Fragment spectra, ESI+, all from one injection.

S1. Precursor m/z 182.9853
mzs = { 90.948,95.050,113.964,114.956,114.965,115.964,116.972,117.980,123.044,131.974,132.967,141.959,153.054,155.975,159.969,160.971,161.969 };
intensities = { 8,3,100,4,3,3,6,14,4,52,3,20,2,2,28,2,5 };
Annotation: Reads as inorganic or metal-containing ion. (p = 0.80). Retention 0.0 min.

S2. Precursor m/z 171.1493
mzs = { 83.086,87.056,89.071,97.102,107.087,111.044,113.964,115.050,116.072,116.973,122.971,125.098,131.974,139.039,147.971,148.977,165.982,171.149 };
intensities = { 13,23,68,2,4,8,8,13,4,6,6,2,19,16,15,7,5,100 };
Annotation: C9H19N2O+; most likely C9H18N2O as [M+H]+. No structure assigned. (p = 0.89). Retention 0.0 min.

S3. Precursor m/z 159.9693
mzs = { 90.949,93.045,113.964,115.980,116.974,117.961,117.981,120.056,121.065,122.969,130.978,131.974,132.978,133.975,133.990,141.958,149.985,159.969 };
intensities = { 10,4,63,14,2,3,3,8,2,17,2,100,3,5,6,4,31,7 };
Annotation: Reads as inorganic or metal-containing ion. (p = 0.80). Retention 0.1 min.

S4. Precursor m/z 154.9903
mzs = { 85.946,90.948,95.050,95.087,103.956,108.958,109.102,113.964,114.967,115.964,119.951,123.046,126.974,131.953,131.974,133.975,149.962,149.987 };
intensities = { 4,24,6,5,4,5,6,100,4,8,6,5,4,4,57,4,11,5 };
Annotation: Reads as inorganic or metal-containing ion. (p = 0.80). Retention 0.1 min.

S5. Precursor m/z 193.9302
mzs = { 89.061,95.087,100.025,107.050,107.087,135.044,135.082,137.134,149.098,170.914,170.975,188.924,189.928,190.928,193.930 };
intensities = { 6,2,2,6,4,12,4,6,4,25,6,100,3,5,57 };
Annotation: Reads as inorganic or metal-containing ion. This scan alone may not settle the call. (p = 0.78). Retention 0.1 min.

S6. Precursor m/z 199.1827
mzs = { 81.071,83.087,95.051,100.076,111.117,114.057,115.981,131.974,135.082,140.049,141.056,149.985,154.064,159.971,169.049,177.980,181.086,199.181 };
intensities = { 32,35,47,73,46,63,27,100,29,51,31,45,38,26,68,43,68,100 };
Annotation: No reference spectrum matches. No formula scored well. Fragments with one fitting formula: 111.117 C8H15+, 100.076 C5H10NO+. Retention 0.1 min.

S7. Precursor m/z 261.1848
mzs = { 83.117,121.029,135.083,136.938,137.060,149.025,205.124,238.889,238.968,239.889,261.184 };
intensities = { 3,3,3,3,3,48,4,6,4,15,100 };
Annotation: Tentative composition C17H25O2+. This scan alone may not settle the call. Retention 0.1 min.

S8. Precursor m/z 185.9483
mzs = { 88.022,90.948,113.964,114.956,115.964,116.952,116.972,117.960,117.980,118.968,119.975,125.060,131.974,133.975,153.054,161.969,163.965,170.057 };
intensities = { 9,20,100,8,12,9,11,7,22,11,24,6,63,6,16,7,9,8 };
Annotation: Reads as inorganic or metal-containing ion. (p = 0.80). Retention 0.1 min.

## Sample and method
Listed for the study as a whole: Homo sapiens, environmental samples
MS platform: Orbitrap (Q-Exactive)
Study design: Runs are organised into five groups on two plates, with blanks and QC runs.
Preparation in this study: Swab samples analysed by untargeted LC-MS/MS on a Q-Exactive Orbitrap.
Run details: material: swab
